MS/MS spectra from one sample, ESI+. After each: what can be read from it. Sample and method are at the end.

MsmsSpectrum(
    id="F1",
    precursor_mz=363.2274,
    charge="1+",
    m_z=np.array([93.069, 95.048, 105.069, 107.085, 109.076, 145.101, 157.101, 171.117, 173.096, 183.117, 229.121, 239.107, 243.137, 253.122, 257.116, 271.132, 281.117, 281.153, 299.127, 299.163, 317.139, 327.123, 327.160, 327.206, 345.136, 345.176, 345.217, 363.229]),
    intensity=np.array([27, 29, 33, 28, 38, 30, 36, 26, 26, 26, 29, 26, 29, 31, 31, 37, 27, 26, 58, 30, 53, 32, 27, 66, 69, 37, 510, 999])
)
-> Tentative composition C20H31N2O4+. Another ion of the same compound would help confirm this. Eluted at 4.6 min.

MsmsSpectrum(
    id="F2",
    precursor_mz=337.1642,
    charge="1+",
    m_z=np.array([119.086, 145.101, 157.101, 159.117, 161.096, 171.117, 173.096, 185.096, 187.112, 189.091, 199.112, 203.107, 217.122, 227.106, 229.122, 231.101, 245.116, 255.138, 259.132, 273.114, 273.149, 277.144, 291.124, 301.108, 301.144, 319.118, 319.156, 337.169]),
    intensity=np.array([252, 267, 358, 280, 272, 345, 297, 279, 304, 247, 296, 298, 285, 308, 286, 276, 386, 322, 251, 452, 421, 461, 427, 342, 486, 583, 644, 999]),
    assignment=["C9H11+", "C11H13+", "C12H13+", "C12H15+", "C11H13O+", "C13H15+", "C12H13O+", "C13H13O+", "C13H15O+", "C12H13O2+", "C14H15O+", "C13H15O2+", "C14H17O2+", "C15H15O2+", "C15H17O2+", "", "", "C17H19O2+ loss of CH6O4", "", "", "C17H21O3+ loss of CH2O2 + H2O", "C16H21O4+ loss of C2H4O2", "C16H19O5+ loss of C2H6O", "", "C18H21O4+ loss of 2 H2O", "", "", "precursor"]
)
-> C18H25O6+; most likely C18H24O6 as [M+H]+. No structure assigned. Eluted at 4.6 min.

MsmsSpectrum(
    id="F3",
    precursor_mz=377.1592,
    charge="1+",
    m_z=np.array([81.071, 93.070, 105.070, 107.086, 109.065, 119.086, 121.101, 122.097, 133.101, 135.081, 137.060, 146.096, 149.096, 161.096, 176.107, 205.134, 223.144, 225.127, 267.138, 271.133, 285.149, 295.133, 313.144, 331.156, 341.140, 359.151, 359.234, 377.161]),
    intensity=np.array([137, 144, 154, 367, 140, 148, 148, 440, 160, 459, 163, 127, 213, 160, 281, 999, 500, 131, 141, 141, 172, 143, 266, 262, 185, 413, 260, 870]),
    assignment=["C6H9+", "C7H9+", "C8H9+", "C8H11+", "C7H9O+", "C9H11+", "", "", "", "C9H11O+", "C8H9O2+", "", "C10H13O+", "C11H13O+", "", "", "", "C16H17O+", "C18H19O2+", "C17H19O3+", "C18H21O3+ loss of C2H4O4", "C19H19O3+ loss of CH6O4", "C19H21O4+ loss of CH2O2 + H2O", "", "C20H21O5+ loss of 2 H2O", "", "", "precursor"]
)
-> Composition C20H25O7+; not identified further. Eluted at 4.8 min.

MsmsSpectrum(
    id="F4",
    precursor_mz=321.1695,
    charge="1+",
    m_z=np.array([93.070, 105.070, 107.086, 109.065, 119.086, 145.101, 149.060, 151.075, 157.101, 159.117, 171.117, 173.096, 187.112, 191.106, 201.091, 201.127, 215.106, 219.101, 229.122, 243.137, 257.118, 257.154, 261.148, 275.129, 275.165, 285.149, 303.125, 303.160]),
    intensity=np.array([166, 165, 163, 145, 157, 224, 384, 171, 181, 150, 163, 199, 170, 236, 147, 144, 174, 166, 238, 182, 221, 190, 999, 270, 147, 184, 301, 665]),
    assignment=["C7H9+", "C8H9+", "C8H11+", "C7H9O+", "C9H11+", "C11H13+", "C9H9O2+", "C9H11O2+", "C12H13+", "C12H15+", "C13H15+", "C12H13O+", "C13H15O+", "C12H15O2+", "C13H13O2+", "C14H17O+", "", "C13H15O3+", "C15H17O2+ loss of C3H8O3", "", "C16H17O3+ loss of C2H8O2", "C17H21O2+ loss of CH2O2 + H2O", "", "C16H19O4+ loss of C2H6O", "C17H23O3+ loss of CH2O2", "C18H21O3+ loss of 2 H2O", "", "C18H23O4+ loss of H2O"]
)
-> Composition C18H25O5+; not identified further. Eluted at 4.9 min.

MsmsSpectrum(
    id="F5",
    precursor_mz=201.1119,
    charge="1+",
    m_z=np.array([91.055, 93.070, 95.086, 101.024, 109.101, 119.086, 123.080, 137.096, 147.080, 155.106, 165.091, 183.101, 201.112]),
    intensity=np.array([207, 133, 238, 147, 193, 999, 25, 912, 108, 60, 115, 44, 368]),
    assignment=["C7H7+", "C7H9+", "C7H11+", "C4H5O3+", "C8H13+ loss of C2H4O4", "C9H11+ loss of CH6O4", "", "C9H13O+ loss of CH2O2 + H2O", "C10H11O+ loss of 3 H2O", "C9H15O2+ loss of CH2O2", "C10H13O2+ loss of 2 H2O", "C10H15O3+ loss of H2O", "precursor"]
)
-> C10H17O4+; most likely C10H16O4 as [M+H]+. No structure assigned. Eluted at 4.9 min.

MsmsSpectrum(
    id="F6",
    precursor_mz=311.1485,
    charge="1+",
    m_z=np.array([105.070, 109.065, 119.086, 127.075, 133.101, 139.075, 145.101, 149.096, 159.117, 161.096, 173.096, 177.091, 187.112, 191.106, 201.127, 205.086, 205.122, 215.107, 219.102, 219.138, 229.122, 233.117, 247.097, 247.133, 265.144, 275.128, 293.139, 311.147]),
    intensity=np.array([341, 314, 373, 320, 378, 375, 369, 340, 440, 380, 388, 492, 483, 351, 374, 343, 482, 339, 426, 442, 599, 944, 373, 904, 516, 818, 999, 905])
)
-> Losses from the precursor: H2O to 293.139, 2 H2O to 275.128, CH2O2 to 265.144, CH2O2 + H2O to 247.133. By mass alone: 173.096 C12H13O+, 161.096 C11H13O+, 149.096 C10H13O+, 145.101 C11H13+, 127.075 C7H11O2+, 119.086 C9H11+, 109.065 C7H9O+, 105.070 C8H9+. Eluted at 5.1 min.

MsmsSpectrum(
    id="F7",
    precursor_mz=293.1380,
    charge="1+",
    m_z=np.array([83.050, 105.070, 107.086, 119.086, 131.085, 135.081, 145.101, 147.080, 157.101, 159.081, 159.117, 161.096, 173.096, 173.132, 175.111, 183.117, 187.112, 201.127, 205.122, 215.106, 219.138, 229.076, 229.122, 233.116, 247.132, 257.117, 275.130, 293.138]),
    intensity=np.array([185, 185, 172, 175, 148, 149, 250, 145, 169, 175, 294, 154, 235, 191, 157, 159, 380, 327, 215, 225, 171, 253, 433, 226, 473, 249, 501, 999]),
    assignment=["C5H7O+", "C8H9+", "C8H11+", "C9H11+", "C10H11+", "C9H11O+", "C11H13+", "C10H11O+", "C12H13+", "C11H11O+", "C12H15+", "C11H13O+", "C12H13O+", "C13H17+", "C12H15O+", "C14H15+", "C13H15O+", "C14H17O+ loss of C2H4O4", "", "", "C14H19O2+ loss of C2H2O3", "", "", "", "", "", "", "precursor"]
)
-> Composition C16H21O5+; not identified further. Eluted at 5.2 min.

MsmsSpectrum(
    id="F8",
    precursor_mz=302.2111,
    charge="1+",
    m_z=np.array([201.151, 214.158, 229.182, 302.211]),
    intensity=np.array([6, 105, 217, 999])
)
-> Tentative composition C19H28NO2+. Eluted at 5.3 min.

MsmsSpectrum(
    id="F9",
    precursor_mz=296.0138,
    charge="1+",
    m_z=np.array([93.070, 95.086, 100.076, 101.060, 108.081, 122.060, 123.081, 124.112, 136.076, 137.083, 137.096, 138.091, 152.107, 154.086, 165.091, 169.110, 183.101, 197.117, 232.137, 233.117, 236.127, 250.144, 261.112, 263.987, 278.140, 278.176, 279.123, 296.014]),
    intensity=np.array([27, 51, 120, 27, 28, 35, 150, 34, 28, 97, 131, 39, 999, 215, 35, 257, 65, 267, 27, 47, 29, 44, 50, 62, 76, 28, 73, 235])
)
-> By mass alone: 95.086 C7H11+. Eluted at 5.3 min.

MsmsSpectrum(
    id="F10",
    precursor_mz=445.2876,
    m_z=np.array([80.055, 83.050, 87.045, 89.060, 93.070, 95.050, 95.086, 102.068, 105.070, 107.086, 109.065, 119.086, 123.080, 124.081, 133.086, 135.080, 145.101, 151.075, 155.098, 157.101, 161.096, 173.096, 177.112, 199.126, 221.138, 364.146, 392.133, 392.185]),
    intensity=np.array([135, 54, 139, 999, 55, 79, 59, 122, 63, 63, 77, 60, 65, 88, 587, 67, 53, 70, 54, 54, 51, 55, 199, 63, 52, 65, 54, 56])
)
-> By mass alone: 145.101 C11H13+, 135.080 C9H11O+, 123.080 C8H11O+, 119.086 C9H11+, 109.065 C7H9O+, 107.086 C8H11+, 105.070 C8H9+, 95.086 C7H11+, 95.050 C6H7O+, 93.070 C7H9+, 89.060 C4H9O2+, 87.045 C4H7O2+, 83.050 C5H7O+. Eluted at 5.3 min.

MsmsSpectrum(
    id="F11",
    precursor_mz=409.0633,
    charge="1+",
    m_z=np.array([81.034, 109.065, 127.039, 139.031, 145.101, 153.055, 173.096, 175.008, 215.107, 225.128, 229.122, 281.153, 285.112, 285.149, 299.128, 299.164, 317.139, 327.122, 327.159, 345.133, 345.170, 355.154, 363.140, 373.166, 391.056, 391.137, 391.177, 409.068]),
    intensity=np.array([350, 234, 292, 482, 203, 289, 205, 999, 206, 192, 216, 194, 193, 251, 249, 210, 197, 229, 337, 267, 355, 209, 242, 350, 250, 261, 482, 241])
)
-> By mass alone: 153.055 C8H9O3+, 127.039 C6H7O3+, 109.065 C7H9O+, 81.034 C5H5O+. Eluted at 5.3 min.

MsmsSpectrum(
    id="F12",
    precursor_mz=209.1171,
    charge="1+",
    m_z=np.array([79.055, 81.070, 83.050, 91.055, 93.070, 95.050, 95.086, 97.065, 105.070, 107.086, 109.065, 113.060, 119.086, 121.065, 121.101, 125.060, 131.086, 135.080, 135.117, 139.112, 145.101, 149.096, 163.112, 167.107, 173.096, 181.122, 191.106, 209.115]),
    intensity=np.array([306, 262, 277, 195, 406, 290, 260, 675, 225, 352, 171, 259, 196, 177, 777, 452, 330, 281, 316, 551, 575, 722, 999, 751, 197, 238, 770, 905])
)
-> Losses from the precursor: H2O to 191.106, C2H2O to 167.107, CH2O2 to 163.112, C2H4O2 to 149.096. By mass alone: 149.096 C10H13O+, 145.101 C11H13+, 139.112 C9H15O+, 135.117 C10H15+, 135.080 C9H11O+, 131.086 C10H11+, 125.060 C7H9O2+, 121.065 C8H9O+, 119.086 C9H11+, 113.060 C6H9O2+, 109.065 C7H9O+, 107.086 C8H11+, 105.070 C8H9+, 97.065 C6H9O+, 95.086 C7H11+, 95.050 C6H7O+, 93.070 C7H9+, 91.055 C7H7+, 83.050 C5H7O+, 81.070 C6H9+, 79.055 C6H7+. Eluted at 5.4 min.

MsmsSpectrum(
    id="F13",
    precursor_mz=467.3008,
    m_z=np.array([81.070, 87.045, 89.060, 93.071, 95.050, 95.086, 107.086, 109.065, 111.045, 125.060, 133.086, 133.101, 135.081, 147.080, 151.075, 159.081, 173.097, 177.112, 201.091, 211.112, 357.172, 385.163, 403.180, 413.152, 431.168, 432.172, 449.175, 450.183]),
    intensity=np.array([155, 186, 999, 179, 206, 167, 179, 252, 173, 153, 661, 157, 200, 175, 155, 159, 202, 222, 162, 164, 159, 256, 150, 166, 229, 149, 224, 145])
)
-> By mass alone: 147.080 C10H11O+, 135.081 C9H11O+, 125.060 C7H9O2+, 111.045 C6H7O2+, 109.065 C7H9O+, 107.086 C8H11+, 95.086 C7H11+, 95.050 C6H7O+, 93.071 C7H9+, 89.060 C4H9O2+, 87.045 C4H7O2+, 81.070 C6H9+. Tentative formulas, best first: C26H43O7+ (77% of fragment height). Eluted at 5.4 min.

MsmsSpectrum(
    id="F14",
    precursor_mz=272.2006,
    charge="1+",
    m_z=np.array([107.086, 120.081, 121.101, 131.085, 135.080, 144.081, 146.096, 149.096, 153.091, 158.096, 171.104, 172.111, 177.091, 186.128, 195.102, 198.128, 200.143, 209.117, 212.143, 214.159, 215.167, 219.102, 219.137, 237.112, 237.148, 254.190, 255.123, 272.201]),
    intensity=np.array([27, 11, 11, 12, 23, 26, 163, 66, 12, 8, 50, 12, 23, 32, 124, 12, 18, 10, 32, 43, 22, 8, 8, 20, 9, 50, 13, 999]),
    assignment=["C8H11+", "C8H10N+", "", "C10H11+", "C9H11O+", "C10H10N+", "C10H12N+", "C10H13O+", "", "C11H12N+", "C12H13N+•", "", "", "C13H16N+ loss of C5H10O", "", "C14H16N+ loss of C4H10O", "C14H18N+ loss of C4H8O", "", "C15H18N+ loss of C3H8O", "C15H20N+ loss of C3H6O", "C15H21N+•", "", "", "", "", "C18H24N+ loss of H2O", "", "precursor"]
)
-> C18H26NO+; most likely C18H25NO as [M+H]+. No structure assigned. Eluted at 5.7 min.

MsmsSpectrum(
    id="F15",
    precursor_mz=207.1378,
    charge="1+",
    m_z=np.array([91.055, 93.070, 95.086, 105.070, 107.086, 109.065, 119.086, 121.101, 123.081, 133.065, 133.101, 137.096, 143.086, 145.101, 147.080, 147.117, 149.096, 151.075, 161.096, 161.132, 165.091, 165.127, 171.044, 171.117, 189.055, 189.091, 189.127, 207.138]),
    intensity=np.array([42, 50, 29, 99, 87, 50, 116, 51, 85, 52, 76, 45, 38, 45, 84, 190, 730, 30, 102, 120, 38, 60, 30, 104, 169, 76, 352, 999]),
    assignment=["C7H7+", "C7H9+", "", "C8H9+", "C8H11+", "C7H9O+ loss of C6H10O", "C9H11+ loss of C4H8O2", "", "C8H11O+ loss of C5H8O", "C9H9O+ loss of C4H10O", "", "C9H13O+ loss of C4H6O", "C11H11+ loss of C2H8O2", "C11H13+ loss of C2H6O2", "C10H11O+ loss of C3H8O", "C11H15+ loss of C2H4O2", "C10H13O+ loss of C3H6O", "C9H11O2+ loss of C4H8", "C11H13O+ loss of C2H6O", "C12H17+ loss of CH2O2", "C10H13O2+ loss of C3H6", "C11H17O+ loss of C2H2O", "", "C13H15+ loss of 2 H2O", "", "", "C13H17O+ loss of H2O", "precursor"]
)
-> C13H19O2+; most likely C13H18O2 as [M+H]+. No structure assigned. Eluted at 5.8 min.
Possible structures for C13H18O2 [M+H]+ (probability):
- 4-Oxo-b-ionone, CC(=O)C=CC1=C(C)C(=O)CCC1(C)C, p=0.07
- CC1=CCC2(O1)C(C)=CC(=O)CC2(C)C, p=0.06
- 3,5,5-trimethyl-4-[(E)-3-oxobut-1-enyl]cyclohex-3-en-1-one, CC(=O)C=CC1=C(C)CC(=O)CC1(C)C, p=0.05
- something else, p=0.82

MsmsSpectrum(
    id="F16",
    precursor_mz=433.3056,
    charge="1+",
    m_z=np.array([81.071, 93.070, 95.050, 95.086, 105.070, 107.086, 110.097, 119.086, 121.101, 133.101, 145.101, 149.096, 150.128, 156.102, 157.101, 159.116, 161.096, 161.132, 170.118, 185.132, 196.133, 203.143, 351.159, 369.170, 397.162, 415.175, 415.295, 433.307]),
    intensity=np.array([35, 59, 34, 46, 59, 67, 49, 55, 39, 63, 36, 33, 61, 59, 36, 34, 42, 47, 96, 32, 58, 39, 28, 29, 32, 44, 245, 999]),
    assignment=["C6H9+", "C7H9+", "C6H7O+", "C7H11+", "C8H9+", "C8H11+", "C7H12N+", "C9H11+", "", "", "C11H13+", "C10H13O+", "C10H16N+", "C8H14NO2+", "C12H13+", "C12H15+", "C11H13O+", "C12H17+", "C9H16NO2+", "C14H17+", "C11H18NO2+", "C14H19O+", "", "", "", "", "", "precursor"]
)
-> Tentative composition C25H41N2O4+. Eluted at 5.8 min.

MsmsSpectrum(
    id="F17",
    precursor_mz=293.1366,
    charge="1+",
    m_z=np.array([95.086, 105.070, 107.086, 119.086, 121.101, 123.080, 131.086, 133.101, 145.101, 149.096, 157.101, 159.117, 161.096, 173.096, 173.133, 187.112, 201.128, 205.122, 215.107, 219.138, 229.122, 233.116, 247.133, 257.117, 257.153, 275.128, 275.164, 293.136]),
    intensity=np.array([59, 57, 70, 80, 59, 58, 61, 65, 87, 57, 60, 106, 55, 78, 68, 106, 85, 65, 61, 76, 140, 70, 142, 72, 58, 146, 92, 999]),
    assignment=["C7H11+", "C8H9+", "C8H11+", "C9H11+", "", "C8H11O+", "C10H11+", "", "C11H13+", "C10H13O+", "C12H13+", "C12H15+", "C11H13O+", "C12H13O+", "C13H17+", "C13H15O+", "C14H17O+ loss of H5NaO4", "C13H17O2+ loss of CH5NaO3", "C14H15O2+ loss of H7NaO3", "C14H19O2+ loss of H3NaO3", "", "C12H18NaO3+ loss of C2H4O2", "", "", "", "", "", "precursor"]
)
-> C14H22NaO5+; most likely C14H22O5 as [M+Na]+. No structure assigned. Another ion of the same compound would help confirm this. Eluted at 6.0 min.

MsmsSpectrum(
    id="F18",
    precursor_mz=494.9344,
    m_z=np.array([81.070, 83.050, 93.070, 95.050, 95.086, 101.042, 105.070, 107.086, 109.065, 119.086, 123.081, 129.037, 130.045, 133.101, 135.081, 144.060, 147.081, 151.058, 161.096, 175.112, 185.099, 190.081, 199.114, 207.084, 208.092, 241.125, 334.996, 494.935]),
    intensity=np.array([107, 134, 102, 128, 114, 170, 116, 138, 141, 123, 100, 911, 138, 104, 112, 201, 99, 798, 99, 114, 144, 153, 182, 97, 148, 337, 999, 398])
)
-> By mass alone: 135.081 C9H11O+, 123.081 C8H11O+, 119.086 C9H11+, 109.065 C7H9O+, 107.086 C8H11+, 105.070 C8H9+, 95.086 C7H11+, 95.050 C6H7O+, 93.070 C7H9+, 81.070 C6H9+. Eluted at 6.1 min.

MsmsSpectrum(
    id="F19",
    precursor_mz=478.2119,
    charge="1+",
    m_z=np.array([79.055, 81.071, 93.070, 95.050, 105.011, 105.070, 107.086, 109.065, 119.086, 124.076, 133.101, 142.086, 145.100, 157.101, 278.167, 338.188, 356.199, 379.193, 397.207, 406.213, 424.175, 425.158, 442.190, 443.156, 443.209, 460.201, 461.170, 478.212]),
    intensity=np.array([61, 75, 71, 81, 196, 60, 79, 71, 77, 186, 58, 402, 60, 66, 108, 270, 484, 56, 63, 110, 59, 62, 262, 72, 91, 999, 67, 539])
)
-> By mass alone: 142.086 C7H12NO2+, 124.076 C7H10NO+, 119.086 C9H11+, 109.065 C7H9O+, 107.086 C8H11+, 105.070 C8H9+, 95.050 C6H7O+, 93.070 C7H9+, 81.071 C6H9+, 79.055 C6H7+. Tentative formulas, best first: C21H38NO7P2+ (84% of fragment height). Eluted at 6.2 min.

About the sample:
Source given for the study: environmental samples
Instrument: Q Exactive
Storage ph: 2
Time: 20 h
Treatment: xenobiotic mix spike
Dose: 1 ng
Setting: coastal seawater pier
Material: seawater extracted on PPL resin
Dataset: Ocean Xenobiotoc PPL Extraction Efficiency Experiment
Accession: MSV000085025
